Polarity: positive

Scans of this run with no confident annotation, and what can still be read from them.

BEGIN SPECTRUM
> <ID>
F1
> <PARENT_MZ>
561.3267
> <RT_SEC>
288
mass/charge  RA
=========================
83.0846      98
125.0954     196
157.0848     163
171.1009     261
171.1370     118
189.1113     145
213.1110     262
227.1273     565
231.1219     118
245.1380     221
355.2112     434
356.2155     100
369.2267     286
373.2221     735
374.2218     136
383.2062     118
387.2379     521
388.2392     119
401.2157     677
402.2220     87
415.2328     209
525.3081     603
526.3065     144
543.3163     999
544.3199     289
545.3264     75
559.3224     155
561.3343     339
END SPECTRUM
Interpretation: Ion formula probably C28H49O11+.
Annotated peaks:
- m/z 543.3163 C28H47O10+ (H2O lost)
- m/z 401.2157 C20H33O8+
- m/z 383.2062 C20H31O7+
- m/z 373.2221 C19H33O7+
- m/z 369.2267 C20H33O6+
- m/z 355.2112 C19H31O6+
- m/z 245.1380 C12H21O5+
- m/z 231.1219 C11H19O5+
- m/z 227.1273 C12H19O4+
- m/z 213.1110 C11H17O4+
- m/z 189.1113 C9H17O4+
- m/z 171.1370 C10H19O2+
- m/z 171.1009 C9H15O3+
- m/z 157.0848 C8H13O3+
- m/z 125.0954 C8H13O+
- m/z 83.0846 C6H11+

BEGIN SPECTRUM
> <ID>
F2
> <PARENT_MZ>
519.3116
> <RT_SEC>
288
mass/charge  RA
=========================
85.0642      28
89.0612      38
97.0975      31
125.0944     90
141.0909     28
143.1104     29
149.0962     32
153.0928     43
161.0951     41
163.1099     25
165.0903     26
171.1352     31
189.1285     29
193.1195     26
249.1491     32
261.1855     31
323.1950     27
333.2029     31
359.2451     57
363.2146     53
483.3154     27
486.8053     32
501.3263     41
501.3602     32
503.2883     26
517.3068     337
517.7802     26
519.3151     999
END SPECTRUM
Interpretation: Low-mass fragments fit 149.0962 C10H13O+, 141.0909 C8H13O2+. No formula scored well. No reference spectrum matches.

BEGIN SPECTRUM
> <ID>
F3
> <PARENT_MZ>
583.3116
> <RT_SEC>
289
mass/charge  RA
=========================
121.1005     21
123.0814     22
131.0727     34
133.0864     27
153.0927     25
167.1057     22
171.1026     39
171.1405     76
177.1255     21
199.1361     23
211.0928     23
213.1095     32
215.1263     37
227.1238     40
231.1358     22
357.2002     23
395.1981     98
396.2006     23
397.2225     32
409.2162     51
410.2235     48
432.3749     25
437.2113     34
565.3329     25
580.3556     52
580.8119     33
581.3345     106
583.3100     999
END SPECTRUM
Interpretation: Low-mass fragments fit 121.1005 C9H13+. No formula scored well. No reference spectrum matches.

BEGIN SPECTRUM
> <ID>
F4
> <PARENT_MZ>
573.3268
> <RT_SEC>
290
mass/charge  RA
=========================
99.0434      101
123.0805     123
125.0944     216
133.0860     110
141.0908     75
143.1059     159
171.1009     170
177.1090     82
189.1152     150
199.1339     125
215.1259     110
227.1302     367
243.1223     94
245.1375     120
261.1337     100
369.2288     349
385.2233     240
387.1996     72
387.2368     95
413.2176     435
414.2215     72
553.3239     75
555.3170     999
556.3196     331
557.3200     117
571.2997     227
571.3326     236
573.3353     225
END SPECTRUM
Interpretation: Ion formula probably C29H49O11+. Another ion of the same compound would help confirm this.

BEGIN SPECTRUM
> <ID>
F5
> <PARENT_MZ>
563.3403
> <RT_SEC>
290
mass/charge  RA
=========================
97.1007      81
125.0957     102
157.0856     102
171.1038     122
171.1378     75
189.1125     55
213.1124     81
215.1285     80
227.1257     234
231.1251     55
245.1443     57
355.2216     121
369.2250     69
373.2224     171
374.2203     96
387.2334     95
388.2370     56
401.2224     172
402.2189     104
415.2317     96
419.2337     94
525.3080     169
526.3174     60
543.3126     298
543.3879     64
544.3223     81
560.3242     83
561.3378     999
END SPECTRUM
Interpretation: Composition C26H52NaO11+; not identified further. Another ion of the same compound would help confirm this.

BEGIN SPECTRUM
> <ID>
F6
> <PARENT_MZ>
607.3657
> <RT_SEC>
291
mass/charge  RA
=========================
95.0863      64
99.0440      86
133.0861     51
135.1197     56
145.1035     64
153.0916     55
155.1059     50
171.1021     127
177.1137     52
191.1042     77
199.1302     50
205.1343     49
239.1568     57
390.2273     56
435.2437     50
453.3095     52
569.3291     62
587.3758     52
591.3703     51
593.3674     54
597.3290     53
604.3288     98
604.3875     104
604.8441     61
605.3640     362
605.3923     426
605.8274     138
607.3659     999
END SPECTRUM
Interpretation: Ion formula probably C28H56NaO12+. Another ion of the same compound would help confirm this.

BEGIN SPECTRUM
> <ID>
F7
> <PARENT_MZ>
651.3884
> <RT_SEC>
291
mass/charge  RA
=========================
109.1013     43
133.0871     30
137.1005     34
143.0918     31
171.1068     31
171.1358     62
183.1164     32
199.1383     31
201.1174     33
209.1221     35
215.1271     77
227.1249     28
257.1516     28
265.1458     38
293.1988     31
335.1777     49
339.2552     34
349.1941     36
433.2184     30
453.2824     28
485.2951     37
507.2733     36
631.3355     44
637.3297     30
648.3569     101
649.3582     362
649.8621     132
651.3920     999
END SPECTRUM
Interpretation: Ion formula probably C36H59O8S+. A better scan would help confirm this.

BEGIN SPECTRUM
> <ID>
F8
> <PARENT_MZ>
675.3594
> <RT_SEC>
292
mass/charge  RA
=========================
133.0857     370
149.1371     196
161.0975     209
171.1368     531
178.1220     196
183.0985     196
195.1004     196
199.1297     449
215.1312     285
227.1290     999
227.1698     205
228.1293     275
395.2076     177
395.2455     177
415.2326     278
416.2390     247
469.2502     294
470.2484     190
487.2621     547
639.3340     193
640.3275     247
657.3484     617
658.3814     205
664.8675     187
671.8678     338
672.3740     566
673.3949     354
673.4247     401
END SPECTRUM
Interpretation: Ion formula probably C33H55O14+. A better scan would help confirm this.

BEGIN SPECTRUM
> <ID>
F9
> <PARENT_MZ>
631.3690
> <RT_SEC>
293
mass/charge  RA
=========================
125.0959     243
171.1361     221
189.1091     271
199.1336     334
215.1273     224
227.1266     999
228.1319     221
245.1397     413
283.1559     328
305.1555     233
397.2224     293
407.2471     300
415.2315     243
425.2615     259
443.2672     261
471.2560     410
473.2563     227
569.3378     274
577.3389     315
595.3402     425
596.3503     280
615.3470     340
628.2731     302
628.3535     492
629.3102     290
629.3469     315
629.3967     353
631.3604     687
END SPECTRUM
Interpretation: Low-mass fragments fit 125.0959 C8H13O+. No formula scored well. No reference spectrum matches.

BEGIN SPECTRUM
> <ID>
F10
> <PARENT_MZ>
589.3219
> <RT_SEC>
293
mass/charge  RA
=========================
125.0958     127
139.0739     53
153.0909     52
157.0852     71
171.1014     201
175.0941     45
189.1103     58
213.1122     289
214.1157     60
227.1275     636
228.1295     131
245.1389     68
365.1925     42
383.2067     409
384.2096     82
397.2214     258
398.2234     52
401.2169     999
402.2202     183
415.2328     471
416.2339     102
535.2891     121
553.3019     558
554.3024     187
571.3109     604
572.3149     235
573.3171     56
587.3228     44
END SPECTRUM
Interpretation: Ion formula probably C29H49O12+.
Annotated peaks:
- m/z 571.3109 C29H47O11+ (H2O lost)
- m/z 535.2891 C29H43O9+ (3 H2O lost)
- m/z 415.2328 C21H35O8+
- m/z 401.2169 C20H33O8+
- m/z 397.2214 C21H33O7+
- m/z 227.1275 C12H19O4+
- m/z 213.1122 C11H17O4+
- m/z 171.1014 C9H15O3+
- m/z 157.0852 C8H13O3+
- m/z 153.0909 C9H13O2+
- m/z 139.0739 C8H11O2+
- m/z 125.0958 C8H13O+

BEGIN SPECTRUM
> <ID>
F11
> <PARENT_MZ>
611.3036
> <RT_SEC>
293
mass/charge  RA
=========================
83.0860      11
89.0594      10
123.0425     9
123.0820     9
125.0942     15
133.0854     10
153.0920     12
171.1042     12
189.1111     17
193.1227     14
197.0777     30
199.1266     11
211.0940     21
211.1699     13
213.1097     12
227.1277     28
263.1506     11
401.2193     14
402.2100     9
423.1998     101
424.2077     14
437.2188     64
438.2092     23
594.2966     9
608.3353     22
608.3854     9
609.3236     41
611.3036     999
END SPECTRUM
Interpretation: Ion formula probably C29H48NaO12+.
Annotated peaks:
- m/z 611.3036 precursor
- m/z 424.2077 C22H32O8+•
- m/z 423.1998 C22H31O8+
- m/z 227.1277 C12H19O4+
- m/z 213.1097 C9H18NaO4+
- m/z 211.0940 C9H16NaO4+
- m/z 197.0777 C8H14NaO4+
- m/z 189.1111 C9H17O4+
- m/z 133.0854 C6H13O3+
- m/z 89.0594 C4H9O2+
- m/z 83.0860 C6H11+

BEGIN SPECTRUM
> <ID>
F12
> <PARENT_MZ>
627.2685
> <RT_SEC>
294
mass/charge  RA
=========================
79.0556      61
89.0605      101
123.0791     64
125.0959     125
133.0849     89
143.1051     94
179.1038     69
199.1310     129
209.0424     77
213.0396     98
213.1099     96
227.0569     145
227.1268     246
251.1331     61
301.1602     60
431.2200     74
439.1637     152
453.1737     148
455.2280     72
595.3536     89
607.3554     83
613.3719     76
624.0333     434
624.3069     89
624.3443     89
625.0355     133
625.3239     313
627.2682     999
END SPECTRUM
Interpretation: Ion formula probably C36H39N2O8+. Another ion of the same compound would help confirm this.

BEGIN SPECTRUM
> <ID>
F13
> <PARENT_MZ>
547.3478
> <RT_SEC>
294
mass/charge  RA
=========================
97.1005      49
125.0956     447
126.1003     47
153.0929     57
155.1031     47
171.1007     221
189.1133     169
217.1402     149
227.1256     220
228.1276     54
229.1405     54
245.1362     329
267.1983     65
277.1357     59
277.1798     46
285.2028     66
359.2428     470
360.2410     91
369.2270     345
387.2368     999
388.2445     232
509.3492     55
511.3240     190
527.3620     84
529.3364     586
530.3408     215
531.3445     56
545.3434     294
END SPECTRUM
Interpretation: Ion formula probably C28H51O10+.
Annotated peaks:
- m/z 529.3364 C28H49O9+ (H2O lost)
- m/z 511.3240 C28H47O8+ (2 H2O lost)
- m/z 387.2368 C20H35O7+
- m/z 369.2270 C20H33O6+
- m/z 359.2428 C19H35O6+
- m/z 277.1798 C17H25O3+
- m/z 171.1007 C9H15O3+
- m/z 125.0956 C8H13O+
- m/z 97.1005 C7H13+

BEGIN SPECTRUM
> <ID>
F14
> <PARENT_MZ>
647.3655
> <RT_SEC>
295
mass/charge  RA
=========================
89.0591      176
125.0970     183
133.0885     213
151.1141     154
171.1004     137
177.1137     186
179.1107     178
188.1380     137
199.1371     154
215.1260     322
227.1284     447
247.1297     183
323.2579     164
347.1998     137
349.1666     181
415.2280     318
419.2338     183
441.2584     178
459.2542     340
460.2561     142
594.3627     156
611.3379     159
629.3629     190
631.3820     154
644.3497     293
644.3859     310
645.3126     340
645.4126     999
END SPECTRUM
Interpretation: Mass differences fit C12H20O10 to 323.2579. Low-mass fragments fit 89.0591 C4H9O2+. Often a marker: 89.0591 (polyethylene glycol unit); isomers are possible. No formula scored well. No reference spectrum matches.

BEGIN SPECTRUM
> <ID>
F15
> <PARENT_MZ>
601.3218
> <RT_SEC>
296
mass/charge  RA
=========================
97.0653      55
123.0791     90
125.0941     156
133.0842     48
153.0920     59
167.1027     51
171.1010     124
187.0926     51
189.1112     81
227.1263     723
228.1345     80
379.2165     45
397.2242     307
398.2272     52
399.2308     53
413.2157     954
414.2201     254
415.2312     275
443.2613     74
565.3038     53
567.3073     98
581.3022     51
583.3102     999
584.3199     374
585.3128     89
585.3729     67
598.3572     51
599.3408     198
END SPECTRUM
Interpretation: Ion formula probably C30H49O12+. A better scan would help confirm this.
Annotated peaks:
- m/z 583.3102 C30H47O11+ (H2O lost)
- m/z 443.2613 C23H39O8+
- m/z 415.2312 C21H35O8+
- m/z 413.2157 C21H33O8+
- m/z 227.1263 C12H19O4+
- m/z 189.1112 C9H17O4+
- m/z 171.1010 C9H15O3+
- m/z 123.0791 C8H11O+
- m/z 97.0653 C6H9O+

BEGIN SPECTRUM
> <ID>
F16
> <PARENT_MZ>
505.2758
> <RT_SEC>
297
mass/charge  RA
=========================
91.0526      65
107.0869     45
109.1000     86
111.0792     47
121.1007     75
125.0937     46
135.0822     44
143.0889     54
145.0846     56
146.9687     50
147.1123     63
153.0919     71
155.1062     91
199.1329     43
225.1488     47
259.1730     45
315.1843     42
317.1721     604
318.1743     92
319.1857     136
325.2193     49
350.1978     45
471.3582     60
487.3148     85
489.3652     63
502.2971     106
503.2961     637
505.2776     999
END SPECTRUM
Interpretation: Ion formula probably C26H42NaO8+. A better scan would help confirm this.

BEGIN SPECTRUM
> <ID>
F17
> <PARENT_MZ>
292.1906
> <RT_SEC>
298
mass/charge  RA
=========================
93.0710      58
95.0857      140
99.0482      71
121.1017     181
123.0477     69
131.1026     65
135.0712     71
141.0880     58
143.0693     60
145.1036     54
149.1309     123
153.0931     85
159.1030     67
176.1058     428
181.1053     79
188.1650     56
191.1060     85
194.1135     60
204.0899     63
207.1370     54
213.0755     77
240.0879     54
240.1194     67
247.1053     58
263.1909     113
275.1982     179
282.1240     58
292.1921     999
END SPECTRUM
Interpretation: Low-mass fragments fit 95.0857 C7H11+. No formula scored well. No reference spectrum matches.

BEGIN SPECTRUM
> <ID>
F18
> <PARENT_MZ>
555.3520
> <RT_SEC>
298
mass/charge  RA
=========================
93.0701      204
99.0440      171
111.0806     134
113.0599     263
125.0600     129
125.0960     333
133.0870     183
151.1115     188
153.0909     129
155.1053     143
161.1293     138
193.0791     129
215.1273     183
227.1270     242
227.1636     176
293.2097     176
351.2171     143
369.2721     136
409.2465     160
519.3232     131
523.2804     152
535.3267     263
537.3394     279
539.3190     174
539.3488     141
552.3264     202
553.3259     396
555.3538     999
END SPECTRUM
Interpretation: Ion formula probably C30H51O9+. A better scan would help confirm this.

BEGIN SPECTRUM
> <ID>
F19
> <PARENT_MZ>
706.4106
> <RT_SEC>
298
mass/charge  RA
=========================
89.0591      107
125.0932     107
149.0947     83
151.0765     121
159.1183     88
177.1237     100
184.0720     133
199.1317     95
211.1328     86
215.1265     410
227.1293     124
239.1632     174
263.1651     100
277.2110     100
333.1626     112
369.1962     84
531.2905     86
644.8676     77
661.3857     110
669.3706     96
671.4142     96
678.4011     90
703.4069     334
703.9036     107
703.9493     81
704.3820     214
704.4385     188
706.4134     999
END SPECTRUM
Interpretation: Mass differences fit CH3NO to 661.3857. Low-mass fragments fit 89.0591 C4H9O2+. Often a marker: 89.0591 (polyethylene glycol unit); isomers are possible. No formula scored well. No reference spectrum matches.
